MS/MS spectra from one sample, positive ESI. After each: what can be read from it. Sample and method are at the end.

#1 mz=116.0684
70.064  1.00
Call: [M+H]+ of C5H9NO2, probably Proline, O=C(O)C1CCCN1.
Chance of each structure for C5H9NO2 [M+H]+: Proline, O=C(O)C1CCCN1 0.81; none of these 0.19
Peaks: 70.064 = C4H8N+ pyrrolinium (proline/pyrrolidine immonium)

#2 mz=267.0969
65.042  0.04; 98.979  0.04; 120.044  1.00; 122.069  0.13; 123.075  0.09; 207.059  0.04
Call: Likely Aminobenzoyl-glutamate, Nc1ccc(C(=O)NC(CCC(=O)O)C(=O)O)cc1 or a close isomer (C12H14N2O5, [M+H]+).
Chance of each structure for C12H14N2O5 [M+H]+: Aminobenzoyl-glutamate, Nc1ccc(C(=O)NC(CCC(=O)O)C(=O)O)cc1 0.22; none of these 0.78
Peaks: 120.044 = C7H6NO+

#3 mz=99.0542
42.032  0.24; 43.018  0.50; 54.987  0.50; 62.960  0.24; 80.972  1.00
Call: Best ion formula, uncertain: C4H7N2O+. Another ion of the same compound would help confirm this. Much of the strong signal is not assigned to this ion.
